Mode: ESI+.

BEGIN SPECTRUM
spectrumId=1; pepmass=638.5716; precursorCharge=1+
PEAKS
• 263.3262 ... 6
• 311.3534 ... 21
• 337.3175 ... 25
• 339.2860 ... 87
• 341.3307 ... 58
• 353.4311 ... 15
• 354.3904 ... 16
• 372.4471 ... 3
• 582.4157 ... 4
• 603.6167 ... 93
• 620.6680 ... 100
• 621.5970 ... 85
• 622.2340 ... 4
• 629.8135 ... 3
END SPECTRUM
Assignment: Ion formula probably C39H76NO5+. Some main peaks are unassigned, so the spectrum may be mixed. It comes off at 23.6 min.

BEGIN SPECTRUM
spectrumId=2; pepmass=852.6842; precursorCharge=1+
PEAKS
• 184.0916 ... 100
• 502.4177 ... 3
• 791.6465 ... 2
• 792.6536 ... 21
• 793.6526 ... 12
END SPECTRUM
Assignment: Ion formula probably C50H95NO7P+. This scan alone may not settle the call. It comes off at 24.0 min.

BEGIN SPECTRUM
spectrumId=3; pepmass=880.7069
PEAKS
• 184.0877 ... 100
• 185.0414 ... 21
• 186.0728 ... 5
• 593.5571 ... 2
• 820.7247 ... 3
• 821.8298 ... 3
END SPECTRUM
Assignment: A weak lead: PC O-44:5, C52H96NO7P, [M+H]+. What was isolated is the M+2 isotope of that ion. Confidence 0.56. It comes off at 23.9 min.

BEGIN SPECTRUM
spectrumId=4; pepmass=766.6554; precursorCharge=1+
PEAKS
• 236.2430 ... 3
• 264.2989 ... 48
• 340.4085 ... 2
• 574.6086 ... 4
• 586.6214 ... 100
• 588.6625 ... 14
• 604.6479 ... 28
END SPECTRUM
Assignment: The ion is C46H88NO7+. This scan alone may not settle the call. It comes off at 23.6 min.

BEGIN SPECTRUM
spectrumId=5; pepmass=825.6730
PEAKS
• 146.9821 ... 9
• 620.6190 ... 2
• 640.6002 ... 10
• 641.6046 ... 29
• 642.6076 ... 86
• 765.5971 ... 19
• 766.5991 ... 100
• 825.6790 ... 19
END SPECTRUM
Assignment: Likely the lipid SM 41:1;O2 (C46H93N2O6P, [M+Na]+). What was isolated is the M+2 isotope of that ion. Confidence 0.75. It comes off at 23.9 min.

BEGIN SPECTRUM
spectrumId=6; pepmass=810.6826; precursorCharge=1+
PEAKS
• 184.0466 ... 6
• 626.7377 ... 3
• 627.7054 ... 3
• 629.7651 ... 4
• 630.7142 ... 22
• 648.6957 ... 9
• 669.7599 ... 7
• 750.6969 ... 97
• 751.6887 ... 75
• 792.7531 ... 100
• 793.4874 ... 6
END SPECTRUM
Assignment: The ion is C48H92NO8+. This scan alone may not settle the call. Some main peaks are unassigned, so the spectrum may be mixed. It comes off at 23.5 min.

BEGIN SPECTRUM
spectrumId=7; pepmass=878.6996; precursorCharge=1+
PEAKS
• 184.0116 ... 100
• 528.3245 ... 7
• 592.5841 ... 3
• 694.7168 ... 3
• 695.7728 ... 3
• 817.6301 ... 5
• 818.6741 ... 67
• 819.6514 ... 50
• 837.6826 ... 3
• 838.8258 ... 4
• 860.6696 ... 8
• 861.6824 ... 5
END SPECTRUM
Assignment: Ion formula probably C52H97NO7P+. This scan alone may not settle the call. It comes off at 24.2 min.

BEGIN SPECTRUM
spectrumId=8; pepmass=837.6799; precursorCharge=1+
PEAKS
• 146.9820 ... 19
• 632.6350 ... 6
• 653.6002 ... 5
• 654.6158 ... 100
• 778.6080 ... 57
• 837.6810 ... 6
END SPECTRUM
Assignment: Likely the lipid SM 42:1;O2 (C47H95N2O6P, [M+Na]+). Confidence 0.87. It comes off at 23.6 min.
Assigned peaks: 146.9820 C2H5NaO4P+; 632.6350 C42H82NO2+; 778.6080 C44H86NNaO6P+ (C3H9N lost); 837.6810 precursor

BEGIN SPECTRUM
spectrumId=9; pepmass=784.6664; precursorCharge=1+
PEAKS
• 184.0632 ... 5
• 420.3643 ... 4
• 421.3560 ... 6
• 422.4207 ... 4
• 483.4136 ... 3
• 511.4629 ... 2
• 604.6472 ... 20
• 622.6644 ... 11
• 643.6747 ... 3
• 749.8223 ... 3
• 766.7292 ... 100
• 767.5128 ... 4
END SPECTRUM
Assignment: The ion is C46H90NO8+. This scan alone may not settle the call. Some main peaks are unassigned, so the spectrum may be mixed. It comes off at 23.6 min.

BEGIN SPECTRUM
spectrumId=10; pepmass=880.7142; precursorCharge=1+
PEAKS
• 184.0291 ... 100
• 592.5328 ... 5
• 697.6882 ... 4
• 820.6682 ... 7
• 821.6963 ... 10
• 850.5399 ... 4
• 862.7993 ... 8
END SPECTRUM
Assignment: Ion formula probably C52H99NO7P+. This scan alone may not settle the call. Confidence 0.73. It comes off at 24.3 min.
Assigned peaks: 184.0291 C8H9O3P+•; 592.5328 C37H70NO4+

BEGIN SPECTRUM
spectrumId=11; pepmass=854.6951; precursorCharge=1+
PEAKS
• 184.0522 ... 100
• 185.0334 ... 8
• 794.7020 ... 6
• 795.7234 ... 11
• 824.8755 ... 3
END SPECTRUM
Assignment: C50H97NO7P+; most likely C50H96NO7P as [M+H]+. No structure assigned. This scan alone may not settle the call. Confidence 0.73. It comes off at 24.0 min.

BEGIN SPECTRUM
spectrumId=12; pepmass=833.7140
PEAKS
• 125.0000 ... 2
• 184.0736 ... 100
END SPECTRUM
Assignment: C47H98N2O7P+; most likely C47H97N2O7P as [M+H]+. No structure assigned. This scan alone may not settle the call. Confidence 0.79. It comes off at 23.7 min.
Assigned peaks: 184.0736 C5H15NO4P+

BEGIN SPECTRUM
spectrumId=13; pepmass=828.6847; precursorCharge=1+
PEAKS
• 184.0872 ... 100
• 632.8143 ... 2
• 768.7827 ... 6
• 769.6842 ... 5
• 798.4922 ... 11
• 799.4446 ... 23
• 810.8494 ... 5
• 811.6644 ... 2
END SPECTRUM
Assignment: The ion is C48H95NO7P+. This scan alone may not settle the call. It comes off at 24.2 min.

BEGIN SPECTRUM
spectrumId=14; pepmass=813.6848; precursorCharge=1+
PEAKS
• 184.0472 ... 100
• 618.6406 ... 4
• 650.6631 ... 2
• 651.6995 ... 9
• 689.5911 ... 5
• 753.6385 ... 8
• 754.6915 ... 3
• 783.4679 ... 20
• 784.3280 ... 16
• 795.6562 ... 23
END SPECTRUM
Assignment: Ion formula probably C47H94N2O6P+. This scan alone may not settle the call. It comes off at 23.9 min.

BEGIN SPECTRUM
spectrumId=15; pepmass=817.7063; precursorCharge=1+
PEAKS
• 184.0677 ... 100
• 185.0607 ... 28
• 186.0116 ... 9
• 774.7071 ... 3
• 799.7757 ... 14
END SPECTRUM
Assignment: Ion formula probably C47H96N2O6P+. What was isolated is the M+2 isotope of that ion. It comes off at 23.6 min.

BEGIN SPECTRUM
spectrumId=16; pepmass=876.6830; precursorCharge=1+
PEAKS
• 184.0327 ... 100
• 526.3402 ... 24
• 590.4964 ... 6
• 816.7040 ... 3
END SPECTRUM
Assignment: Ion formula probably C52H95NO7P+. This scan alone may not settle the call. It comes off at 23.8 min.

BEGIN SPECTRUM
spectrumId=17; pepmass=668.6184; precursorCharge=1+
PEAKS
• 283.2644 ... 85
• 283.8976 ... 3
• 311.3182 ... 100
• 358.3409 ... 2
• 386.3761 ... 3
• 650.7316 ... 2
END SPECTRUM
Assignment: Ion formula probably C41H82NO5+. Confidence 0.80. It comes off at 23.8 min.
Assigned peaks: 283.2644 C18H35O2+

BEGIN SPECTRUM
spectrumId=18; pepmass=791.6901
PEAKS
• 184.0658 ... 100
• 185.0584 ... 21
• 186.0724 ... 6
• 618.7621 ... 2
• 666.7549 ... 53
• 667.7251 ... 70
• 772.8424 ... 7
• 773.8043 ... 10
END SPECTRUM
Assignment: Ion formula probably C45H94N2O6P+. What was isolated is the M+2 isotope of that ion. It comes off at 23.7 min.

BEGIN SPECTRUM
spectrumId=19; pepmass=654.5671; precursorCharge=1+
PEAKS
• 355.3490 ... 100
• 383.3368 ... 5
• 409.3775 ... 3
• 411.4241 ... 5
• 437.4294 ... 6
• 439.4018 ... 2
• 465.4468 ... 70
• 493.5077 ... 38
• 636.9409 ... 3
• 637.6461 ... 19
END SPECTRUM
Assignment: The ion is C39H76NO6+. This scan alone may not settle the call. It comes off at 23.7 min.

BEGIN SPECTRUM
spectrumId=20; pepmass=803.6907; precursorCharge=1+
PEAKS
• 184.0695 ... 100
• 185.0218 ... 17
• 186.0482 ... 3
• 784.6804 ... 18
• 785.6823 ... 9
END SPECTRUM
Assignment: Ion formula probably C46H94N2O6P+. What was isolated is the M+2 isotope of that ion. It comes off at 23.8 min.

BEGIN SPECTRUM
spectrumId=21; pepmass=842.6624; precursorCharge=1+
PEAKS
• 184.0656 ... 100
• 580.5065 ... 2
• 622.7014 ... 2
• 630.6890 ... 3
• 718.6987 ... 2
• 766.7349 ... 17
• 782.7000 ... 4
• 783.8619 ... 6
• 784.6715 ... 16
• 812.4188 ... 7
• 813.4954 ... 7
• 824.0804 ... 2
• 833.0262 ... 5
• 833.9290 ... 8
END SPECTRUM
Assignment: Ion formula probably C48H93NO8P+. Confidence 0.59. It comes off at 23.6 min.

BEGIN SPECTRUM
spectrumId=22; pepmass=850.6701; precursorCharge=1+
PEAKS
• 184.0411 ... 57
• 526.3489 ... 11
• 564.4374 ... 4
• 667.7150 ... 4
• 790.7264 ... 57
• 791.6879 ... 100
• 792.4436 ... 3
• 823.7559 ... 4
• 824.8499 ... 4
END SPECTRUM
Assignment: Ion formula probably C50H93NO7P+. This scan alone may not settle the call. Some main peaks are unassigned, so the spectrum may be mixed. It comes off at 23.9 min.

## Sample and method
Organism or sample type: Homo sapiens
MS platform: LTQ Velos ETD
Material: blood plasma
Method: LC-MS/MS lipidomics positive mode
Clinical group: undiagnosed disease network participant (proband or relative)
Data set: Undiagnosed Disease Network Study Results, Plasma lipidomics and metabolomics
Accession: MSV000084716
